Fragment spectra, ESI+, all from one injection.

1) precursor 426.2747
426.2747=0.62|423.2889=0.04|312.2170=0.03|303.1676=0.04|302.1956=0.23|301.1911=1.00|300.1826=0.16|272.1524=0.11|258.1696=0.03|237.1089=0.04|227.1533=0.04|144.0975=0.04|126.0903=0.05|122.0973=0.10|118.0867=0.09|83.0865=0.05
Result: Ion formula probably C25H36N3O3+. (p = 0.69). Retention time: 4.5 min.
Peak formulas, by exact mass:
- 426.2747 C25H36N3O3+ (precursor)
- 301.1911 C18H25N2O2+
- 300.1826 C18H24N2O2+•
- 272.1524 C16H20N2O2+•
- 126.0903 C7H12NO+
- 122.0973 C8H12N+
- 118.0867 C5H12NO2+
- 83.0865 C6H11+

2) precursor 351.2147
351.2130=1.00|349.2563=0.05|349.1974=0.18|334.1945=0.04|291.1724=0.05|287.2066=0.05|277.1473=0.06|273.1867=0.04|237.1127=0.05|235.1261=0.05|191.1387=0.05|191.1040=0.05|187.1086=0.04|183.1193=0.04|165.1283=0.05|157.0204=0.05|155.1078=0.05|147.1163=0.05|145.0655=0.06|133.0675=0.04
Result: Small ions: 165.1283 C11H17O+, 147.1163 C11H15+. Retention time: 4.5 min.

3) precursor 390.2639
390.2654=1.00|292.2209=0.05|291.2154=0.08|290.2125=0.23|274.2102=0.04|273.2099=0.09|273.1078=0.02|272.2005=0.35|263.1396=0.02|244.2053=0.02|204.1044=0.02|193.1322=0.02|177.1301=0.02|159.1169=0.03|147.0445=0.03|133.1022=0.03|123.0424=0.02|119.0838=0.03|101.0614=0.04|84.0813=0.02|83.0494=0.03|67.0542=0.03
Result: Ion C23H36NO4+, likely [M+H]+ of C23H35NO4; structure open. (p = 0.77). Retention time: 4.5 min.
Peak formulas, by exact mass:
- 390.2654 C23H36NO4+ (precursor)
- 290.2125 C18H28NO2+
- 273.2099 C18H27NO+•
- 272.2005 C18H26NO+
- 244.2053 C17H26N+
- 159.1169 C12H15+
- 147.0445 C9H7O2+
- 84.0813 C5H10N+
- 83.0494 C5H7O+
- 67.0542 C5H7+

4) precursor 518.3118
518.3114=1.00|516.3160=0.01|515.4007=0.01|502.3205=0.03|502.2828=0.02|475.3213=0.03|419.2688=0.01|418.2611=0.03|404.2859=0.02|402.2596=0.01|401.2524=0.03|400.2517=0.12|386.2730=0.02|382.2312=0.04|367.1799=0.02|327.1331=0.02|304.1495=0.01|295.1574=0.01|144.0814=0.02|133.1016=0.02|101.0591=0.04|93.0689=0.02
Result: Small ions: 144.0814 C10H10N+, 133.1016 C10H13+. Retention time: 4.6 min.

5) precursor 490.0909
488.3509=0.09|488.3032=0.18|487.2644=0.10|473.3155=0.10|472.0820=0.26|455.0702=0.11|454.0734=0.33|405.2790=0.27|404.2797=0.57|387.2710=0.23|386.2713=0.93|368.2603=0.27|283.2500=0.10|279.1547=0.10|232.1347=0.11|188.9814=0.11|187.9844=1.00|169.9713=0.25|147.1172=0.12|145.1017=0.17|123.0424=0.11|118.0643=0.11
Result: Losses from the precursor: H2O to 472.0820. Small ions: 147.1172 C11H15+, 145.1017 C11H13+. Retention time: 4.8 min.

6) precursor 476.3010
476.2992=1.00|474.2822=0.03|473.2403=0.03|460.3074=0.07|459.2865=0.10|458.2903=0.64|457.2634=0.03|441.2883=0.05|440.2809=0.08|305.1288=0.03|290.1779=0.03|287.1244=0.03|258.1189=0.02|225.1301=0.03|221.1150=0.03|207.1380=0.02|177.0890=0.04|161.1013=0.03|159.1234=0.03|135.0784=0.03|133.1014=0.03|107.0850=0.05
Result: Ion C27H42NO6+, likely [M+H]+ of C27H41NO6; structure open. (p = 0.80). Retention time: 4.8 min.
Peak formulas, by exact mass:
- 476.2992 C27H42NO6+ (precursor)
- 458.2903 C27H40NO5+ (loss of H2O)
- 440.2809 C27H38NO4+ (loss of 2 H2O)
- 133.1014 C10H13+
- 107.0850 C8H11+

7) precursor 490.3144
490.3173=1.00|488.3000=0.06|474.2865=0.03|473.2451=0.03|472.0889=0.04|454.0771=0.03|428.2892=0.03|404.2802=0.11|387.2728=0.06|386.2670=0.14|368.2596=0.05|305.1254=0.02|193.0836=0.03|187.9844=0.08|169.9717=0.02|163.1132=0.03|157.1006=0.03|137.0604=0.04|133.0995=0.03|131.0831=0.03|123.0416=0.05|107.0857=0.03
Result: Ion formula probably C28H44NO6+. A better scan would help confirm this. (p = 0.69). Retention time: 4.8 min.
Peak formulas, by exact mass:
- 490.3173 C28H44NO6+ (precursor)
- 474.2865 C27H40NO6+ (loss of CH4)
- 428.2892 C27H40O4+•
- 404.2802 C24H38NO4+ (loss of C4H6O2)
- 386.2670 C24H36NO3+
- 368.2596 C24H34NO2+
- 305.1254 C16H19NO5+•
- 157.1006 C12H13+
- 137.0604 C8H9O2+
- 107.0857 C8H11+

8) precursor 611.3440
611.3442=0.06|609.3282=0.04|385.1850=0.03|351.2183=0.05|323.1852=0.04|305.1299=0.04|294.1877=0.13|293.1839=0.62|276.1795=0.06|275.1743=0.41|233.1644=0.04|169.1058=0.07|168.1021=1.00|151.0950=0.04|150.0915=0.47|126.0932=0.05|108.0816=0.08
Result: Ion C33H47N4O7+, likely [M+H]+ of C33H46N4O7; structure open. Class: Tetrapyrroles and derivatives. A better scan would help confirm this. (p = 0.79). Retention time: 4.8 min.
Peak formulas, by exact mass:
- 611.3442 C33H47N4O7+ (precursor)
- 305.1299 C19H17N2O2+
- 275.1743 C16H23N2O2+
- 168.1021 C9H14NO2+
- 150.0915 C9H12NO+
- 108.0816 C7H10N+

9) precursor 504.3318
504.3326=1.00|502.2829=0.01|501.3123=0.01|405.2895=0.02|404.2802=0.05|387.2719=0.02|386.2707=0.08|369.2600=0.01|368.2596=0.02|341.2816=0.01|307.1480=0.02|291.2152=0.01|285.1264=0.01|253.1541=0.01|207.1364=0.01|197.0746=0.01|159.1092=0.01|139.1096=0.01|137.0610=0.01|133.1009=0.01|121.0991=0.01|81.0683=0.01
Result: Ion formula probably C27H47NNaO6+. A better scan would help confirm this. (p = 0.69). Retention time: 4.9 min.
Peak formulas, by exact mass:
- 504.3326 C27H47NNaO6+ (precursor)
- 405.2895 C24H39NO4+•
- 404.2802 C24H38NO4+
- 386.2707 C24H36NO3+
- 369.2600 C19H38NaO5+
- 368.2596 C24H34NO2+
- 291.2152 C15H31O5+
- 207.1364 C11H20NaO2+
- 139.1096 C7H16NaO+
- 133.1009 C10H13+

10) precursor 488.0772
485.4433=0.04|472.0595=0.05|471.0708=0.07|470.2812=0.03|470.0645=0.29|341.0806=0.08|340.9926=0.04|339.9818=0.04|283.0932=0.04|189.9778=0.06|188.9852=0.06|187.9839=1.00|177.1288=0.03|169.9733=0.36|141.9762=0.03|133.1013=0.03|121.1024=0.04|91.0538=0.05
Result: Ion formula probably C22H22N3O4S3+. (p = 0.57). Retention time: 4.9 min.
Peak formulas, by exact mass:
- 470.0645 C22H20N3O3S3+ (loss of H2O)
- 340.9926 C17H9O4S2+
- 187.9839 C6H6NO2S2+
- 169.9733 C6H4NOS2+
- 91.0538 C7H7+

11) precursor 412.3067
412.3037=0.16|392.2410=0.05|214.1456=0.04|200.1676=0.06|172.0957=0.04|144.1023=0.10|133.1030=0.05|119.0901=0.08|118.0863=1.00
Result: Ion formula probably C23H42NO5+. A better scan would help confirm this. (p = 0.87). Retention time: 4.9 min.
Peak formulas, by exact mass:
- 412.3037 C23H42NO5+ (precursor)
- 144.1023 C7H14NO2+
- 118.0863 C5H12NO2+

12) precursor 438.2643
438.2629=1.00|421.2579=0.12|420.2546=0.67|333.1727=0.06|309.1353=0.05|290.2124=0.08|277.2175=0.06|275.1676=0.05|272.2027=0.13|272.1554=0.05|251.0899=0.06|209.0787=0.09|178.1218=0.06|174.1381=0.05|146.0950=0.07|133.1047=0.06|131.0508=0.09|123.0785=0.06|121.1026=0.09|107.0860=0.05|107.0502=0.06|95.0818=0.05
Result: Ion formula probably C27H36NO4+. A better scan would help confirm this. (p = 0.79). Retention time: 5.0 min.
Peak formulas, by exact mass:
- 438.2629 C27H36NO4+ (precursor)
- 420.2546 C27H34NO3+ (loss of H2O)
- 290.2124 C18H28NO2+
- 277.2175 C18H29O2+
- 178.1218 C11H16NO+
- 107.0860 C8H11+
- 107.0502 C7H7O+

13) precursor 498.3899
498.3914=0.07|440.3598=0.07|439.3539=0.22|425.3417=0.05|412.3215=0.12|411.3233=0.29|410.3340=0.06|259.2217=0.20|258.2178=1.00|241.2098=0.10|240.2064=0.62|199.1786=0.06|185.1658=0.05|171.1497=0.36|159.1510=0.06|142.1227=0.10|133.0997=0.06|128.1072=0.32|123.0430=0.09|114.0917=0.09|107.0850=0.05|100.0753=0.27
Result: Ion formula probably C27H52N3O5+. (p = 0.82). Retention time: 5.2 min.
Peak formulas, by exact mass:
- 498.3914 C27H52N3O5+ (precursor)
- 439.3539 C25H47N2O4+ (loss of C2H5NO)
- 411.3233 C23H43N2O4+ (loss of C4H9NO)
- 258.2178 C13H28N3O2+
- 240.2064 C13H26N3O+
- 185.1658 C10H21N2O+
- 171.1497 C9H19N2O+
- 142.1227 C8H16NO+
- 128.1072 C7H14NO+
- 114.0917 C6H12NO+
- 107.0850 C8H11+
- 100.0753 C5H10NO+

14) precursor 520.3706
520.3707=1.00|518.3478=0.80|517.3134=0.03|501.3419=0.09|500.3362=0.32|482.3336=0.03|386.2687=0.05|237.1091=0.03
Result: Ion formula probably C27H51N3NaO5+. Another ion of the same compound would help confirm this. Retention time: 5.2 min.

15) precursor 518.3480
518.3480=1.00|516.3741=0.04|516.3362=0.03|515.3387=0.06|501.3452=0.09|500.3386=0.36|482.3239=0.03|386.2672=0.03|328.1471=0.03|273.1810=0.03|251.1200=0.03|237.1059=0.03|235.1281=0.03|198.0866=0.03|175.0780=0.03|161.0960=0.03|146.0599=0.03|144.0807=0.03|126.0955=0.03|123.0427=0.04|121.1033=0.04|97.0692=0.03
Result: Ion formula probably C30H48NO6+. A better scan would help confirm this. (p = 0.74). Retention time: 5.2 min.
Peak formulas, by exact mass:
- 518.3480 C30H48NO6+ (precursor)
- 501.3452 C30H47NO5+•
- 500.3386 C30H46NO5+ (loss of H2O)
- 482.3239 C30H44NO4+ (loss of 2 H2O)
- 386.2672 C24H36NO3+
- 161.0960 C11H13O+
- 146.0599 C9H8NO+
- 144.0807 C10H10N+

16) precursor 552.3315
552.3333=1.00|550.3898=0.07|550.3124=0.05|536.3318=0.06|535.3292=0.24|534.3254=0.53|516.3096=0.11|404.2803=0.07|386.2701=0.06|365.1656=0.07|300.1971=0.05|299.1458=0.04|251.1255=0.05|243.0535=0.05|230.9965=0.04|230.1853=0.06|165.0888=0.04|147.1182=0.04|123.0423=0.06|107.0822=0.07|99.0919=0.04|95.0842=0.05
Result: Ion formula probably C33H46NO6+. A better scan would help confirm this. Retention time: 5.2 min.

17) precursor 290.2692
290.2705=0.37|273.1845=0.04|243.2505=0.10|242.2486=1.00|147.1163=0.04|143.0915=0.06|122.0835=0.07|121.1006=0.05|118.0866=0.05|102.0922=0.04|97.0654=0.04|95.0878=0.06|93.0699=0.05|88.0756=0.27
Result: Ion formula probably C16H36NO3+. (p = 0.50). Retention time: 5.4 min.
Chance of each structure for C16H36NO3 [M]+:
- dodecyl-hydroxy-bis(2-hydroxyethyl)azanium, CCCCCCCCCCCC[N+](O)(CCO)CCO 43%
- not listed 57%
Peak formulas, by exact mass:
- 290.2705 C16H36NO3+ (precursor)
- 242.2486 C15H32NO+ (loss of CH4O2)
- 121.1006 C9H13+
- 118.0866 C5H12NO2+
- 97.0654 C6H9O+
- 93.0699 C7H9+
- 88.0756 C4H10NO+

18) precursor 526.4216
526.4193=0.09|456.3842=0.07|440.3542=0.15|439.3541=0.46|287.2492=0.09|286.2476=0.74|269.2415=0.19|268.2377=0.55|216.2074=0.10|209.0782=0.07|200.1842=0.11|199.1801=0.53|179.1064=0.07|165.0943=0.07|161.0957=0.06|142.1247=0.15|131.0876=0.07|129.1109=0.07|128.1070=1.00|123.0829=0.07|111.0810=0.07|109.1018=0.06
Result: Ion C29H56N3O5+, likely [M+H]+ of C29H55N3O5; structure open. Class: Fatty Acyls. (p = 0.83). Retention time: 5.5 min.
Peak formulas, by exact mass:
- 526.4193 C29H56N3O5+ (precursor)
- 439.3541 C25H47N2O4+ (loss of C4H9NO)
- 286.2476 C15H32N3O2+
- 268.2377 C15H30N3O+
- 216.2074 C11H26N3O+
- 199.1801 C11H23N2O+
- 179.1064 C11H15O2+
- 161.0957 C11H13O+
- 128.1070 C7H14NO+
- 111.0810 C7H11O+
- 109.1018 C8H13+

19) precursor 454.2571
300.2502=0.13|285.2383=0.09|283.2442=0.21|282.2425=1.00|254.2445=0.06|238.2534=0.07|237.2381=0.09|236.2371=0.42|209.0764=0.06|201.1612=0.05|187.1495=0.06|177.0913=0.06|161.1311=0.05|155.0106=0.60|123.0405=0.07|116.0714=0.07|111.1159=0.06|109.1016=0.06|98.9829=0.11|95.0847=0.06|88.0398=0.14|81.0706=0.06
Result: Tentatively the lipid LPS O-14:1 (C20H40NO8P, [M+H]+). (p = 0.77). Retention time: 5.9 min.
Peak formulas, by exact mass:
- 282.2425 C17H32NO2+
- 238.2534 C16H32N+
- 236.2371 C16H30N+
- 177.0913 C11H13O2+
- 155.0106 C3H8O5P+
- 116.0714 C5H10NO2+
- 111.1159 C8H15+
- 109.1016 C8H13+
- 95.0847 C7H11+
- 88.0398 C3H6NO2+
- 81.0706 C6H9+

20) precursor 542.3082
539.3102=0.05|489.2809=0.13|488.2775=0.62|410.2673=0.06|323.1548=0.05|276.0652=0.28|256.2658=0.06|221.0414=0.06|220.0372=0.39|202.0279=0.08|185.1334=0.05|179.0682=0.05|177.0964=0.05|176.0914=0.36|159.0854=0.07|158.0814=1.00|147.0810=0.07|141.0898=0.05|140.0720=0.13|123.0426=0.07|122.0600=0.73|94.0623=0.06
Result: Ion formula probably C24H49NO10P+. (p = 0.70). Retention time: 5.9 min.
Peak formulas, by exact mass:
- 488.2775 C24H43NO7P+ (loss of 3 H2O)
- 410.2673 C19H41NO6P+
- 220.0372 C7H11NO5P+
- 185.1334 C14H17+
- 176.0914 C7H14NO4+
- 158.0814 C7H12NO3+
- 147.0810 C10H11O+
- 122.0600 C7H8NO+

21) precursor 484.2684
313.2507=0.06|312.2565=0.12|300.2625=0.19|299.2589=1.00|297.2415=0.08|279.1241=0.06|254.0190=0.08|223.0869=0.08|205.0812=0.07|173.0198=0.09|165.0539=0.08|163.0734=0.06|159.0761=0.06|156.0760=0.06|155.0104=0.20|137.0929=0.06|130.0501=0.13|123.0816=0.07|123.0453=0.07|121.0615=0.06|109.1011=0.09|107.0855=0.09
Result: Probably LPS 15:0, C21H42NO9P, as [M+H]+. (p = 0.75). Retention time: 6.0 min.
Peak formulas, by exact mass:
- 299.2589 C18H35O3+
- 297.2415 C18H33O3+
- 173.0198 C3H10O6P+
- 165.0539 C9H9O3+
- 155.0104 C3H8O5P+
- 130.0501 C5H8NO3+
- 109.1011 C8H13+
- 107.0855 C8H11+

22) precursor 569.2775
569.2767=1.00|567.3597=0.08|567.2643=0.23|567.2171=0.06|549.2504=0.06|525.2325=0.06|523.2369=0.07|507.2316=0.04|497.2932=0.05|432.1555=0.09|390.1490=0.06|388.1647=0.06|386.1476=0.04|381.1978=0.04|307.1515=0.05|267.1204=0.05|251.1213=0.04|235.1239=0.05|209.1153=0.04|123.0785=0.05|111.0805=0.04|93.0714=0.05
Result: Ion formula probably C33H37N4O5+. A better scan would help confirm this. (p = 0.59). Retention time: 6.3 min.
Chance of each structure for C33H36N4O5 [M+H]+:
- C=CC1C2=Cc3[nH]c(c(CCC(=O)O)c3C)C=c3[nH]c(c(C)c3CCC(=O)O)=Cc3[nH]c(c(=CO)c3C)=CC(=C1C)N2 15%
- C=Cc1c2[nH]c(c1C)C=C1NC(Cc3[nH]c(c(CCC(=O)O)c3C)C=c3[nH]c(c(C)c3CCC(=O)O)=C2)C(C)=C1C=O 6%
- CCC1(C)C(=O)c2cc3[nH]c(cc4nc(c5c6[nH]c(cc1n2)c(C)c6C(=O)C5)C(CCC(=O)OC)C4C)c(C)c3CO 3%
- C=Cc1c2[nH]c(c1C)C=c1[nH]c(c(CCC(=O)O)c1C)=Cc1[nH]c(c(C)c1CCC(=O)O)C=c1[nH]c(c(C)c1CO)=C2 3%
- C=CC1=C(C)C2NC1=Cc1[nH]c(c(CCC(=O)O)c1C)C=c1[nH]c(c(C)c1CCC(=O)O)=Cc1[nH]c(c(C=C)c1C)O2 3%
- not listed 70%
Peak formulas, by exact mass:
- 569.2767 C33H37N4O5+ (precursor)
- 523.2369 C31H31N4O4+ (loss of C2H6O)
- 497.2932 C31H37N4O2+ (loss of C2O3)
- 432.1555 C24H22N3O5+
- 390.1490 C27H20NO2+
- 388.1647 C23H22N3O3+
- 386.1476 C23H20N3O3+
- 381.1978 C26H25N2O+
- 307.1515 C15H21N3O4+•
- 267.1204 C12H17N3O4+•
- 235.1239 C16H15N2+
- 209.1153 C10H15N3O2+•
- 123.0785 C6H9N3+•
- 111.0805 C7H11O+

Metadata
Species: Ceratotherium simum simum
Acquired on: maXis
Preparation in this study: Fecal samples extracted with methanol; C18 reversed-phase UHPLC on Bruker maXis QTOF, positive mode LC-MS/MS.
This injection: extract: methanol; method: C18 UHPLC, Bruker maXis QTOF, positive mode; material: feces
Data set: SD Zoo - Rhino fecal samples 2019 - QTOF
